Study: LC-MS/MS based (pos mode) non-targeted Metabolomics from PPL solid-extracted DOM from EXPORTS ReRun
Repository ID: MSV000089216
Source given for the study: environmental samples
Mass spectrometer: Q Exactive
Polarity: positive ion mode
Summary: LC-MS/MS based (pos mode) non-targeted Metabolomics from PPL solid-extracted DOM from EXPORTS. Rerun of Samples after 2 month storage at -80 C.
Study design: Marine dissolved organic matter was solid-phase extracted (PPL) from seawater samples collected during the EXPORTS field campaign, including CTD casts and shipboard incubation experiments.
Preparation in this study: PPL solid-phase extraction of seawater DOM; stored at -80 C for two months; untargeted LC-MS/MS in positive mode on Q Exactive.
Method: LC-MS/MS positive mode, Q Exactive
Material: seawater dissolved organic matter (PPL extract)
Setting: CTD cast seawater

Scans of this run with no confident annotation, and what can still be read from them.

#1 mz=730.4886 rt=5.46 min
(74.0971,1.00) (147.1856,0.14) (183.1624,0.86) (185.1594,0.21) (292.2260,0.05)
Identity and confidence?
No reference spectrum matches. Formula candidates: C42H68NO9+, score 0.54. The first would be C42H67NO9 as [M+H]+. Low-mass fragments fit 74.0971 C4H12N+.

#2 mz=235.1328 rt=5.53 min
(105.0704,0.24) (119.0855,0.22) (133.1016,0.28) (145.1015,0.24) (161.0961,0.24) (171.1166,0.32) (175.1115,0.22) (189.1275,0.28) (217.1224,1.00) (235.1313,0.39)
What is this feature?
C14H19O3+; most likely C14H18O3 as [M+H]+. No structure assigned.
Ranked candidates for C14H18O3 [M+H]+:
C=C1C(=O)OC2C1CCC(C)=CCCC1OC12 (6%)
CC1=C2CC3OC3C2C2OC(=O)C(C)C2CC1 (4%)
none of these (90%)
Peak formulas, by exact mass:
105.0704 C8H9+
119.0855 C9H11+
133.1016 C10H13+
145.1015 C11H13+ loss of C3H6O3
161.0961 C11H13O+ loss of C3H6O2
171.1166 C13H15+ loss of CH2O2 + H2O
175.1115 C12H15O+ loss of C2H4O2
189.1275 C13H17O+ loss of CH2O2
217.1224 C14H17O2+ loss of H2O
235.1313 C14H19O3+ (precursor)

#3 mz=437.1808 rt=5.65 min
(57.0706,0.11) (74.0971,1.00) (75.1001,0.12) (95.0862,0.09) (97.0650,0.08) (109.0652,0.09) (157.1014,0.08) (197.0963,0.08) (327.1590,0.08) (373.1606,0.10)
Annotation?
Tentative composition C22H29O9+. A better scan would help confirm this. Some main peaks are unassigned, so the spectrum may be mixed.

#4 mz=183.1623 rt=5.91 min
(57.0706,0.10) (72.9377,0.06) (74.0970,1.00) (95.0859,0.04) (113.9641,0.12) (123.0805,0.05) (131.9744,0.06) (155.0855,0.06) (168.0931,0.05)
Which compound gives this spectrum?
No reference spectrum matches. No formula scored well. Low-mass fragments fit 74.0970 C4H12N+.

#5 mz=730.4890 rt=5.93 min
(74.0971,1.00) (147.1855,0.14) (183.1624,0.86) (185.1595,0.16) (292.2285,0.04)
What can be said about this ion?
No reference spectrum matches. Formula candidates: C42H68NO9+, score 0.62. The first would be C42H67NO9 as [M+H]+. Assuming C42H68NO9+: assigned ions: 292.2285 C18H30NO2+, 74.0971 C4H12N+.

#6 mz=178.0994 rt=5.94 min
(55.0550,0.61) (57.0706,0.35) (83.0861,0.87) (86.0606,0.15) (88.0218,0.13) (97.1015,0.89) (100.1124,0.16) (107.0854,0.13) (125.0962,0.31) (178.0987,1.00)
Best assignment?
C8H17ClNO+; most likely C8H16ClNO as [M+H]+. No structure assigned.
Ranked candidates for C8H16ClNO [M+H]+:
8-chlorooctanamide, NC(=O)CCCCCCCCl (34%)
3-chlorooctanamide, CCCCCC(Cl)CC(N)=O (6%)
none of these (60%)
Peak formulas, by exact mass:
55.0550 C4H7+
57.0706 C4H9+
83.0861 C6H11+ loss of C2H6ClNO
86.0606 C4H8NO+ loss of C4H9Cl
97.1015 C7H13+ loss of CH4ClNO
100.1124 C6H14N+ loss of C2H3ClO
178.0987 C8H17ClNO+ (precursor)

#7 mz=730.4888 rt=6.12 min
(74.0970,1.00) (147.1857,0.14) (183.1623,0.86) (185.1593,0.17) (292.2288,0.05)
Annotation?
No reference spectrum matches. Formula candidates: C42H68NO9+, score 0.55. The first would be C42H67NO9 as [M+H]+. Assuming C42H68NO9+: fragment formulas: 292.2288 C18H30NO2+, 74.0970 C4H12N+.

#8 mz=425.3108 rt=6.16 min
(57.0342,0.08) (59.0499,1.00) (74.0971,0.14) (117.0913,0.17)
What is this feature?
[M+H]+ of C21H44O8; a weak lead is CC(O)COCC(C)OCC(C)OCC(C)OCC(C)OCC(C)OCC(C)O or something close to it. Likely class: Organooxygen compounds.
Ranked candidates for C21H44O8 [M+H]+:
PPG (7), CC(O)COC(C)COC(C)COC(C)COC(C)COC(C)COC(C)CO (30%)
CC(O)COCC(C)OCC(C)OCC(C)OCC(C)OCC(C)OCC(C)O (4%)
none of these (66%)
Peak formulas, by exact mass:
57.0342 C3H5O+
59.0499 C3H7O+
117.0913 C6H13O2+
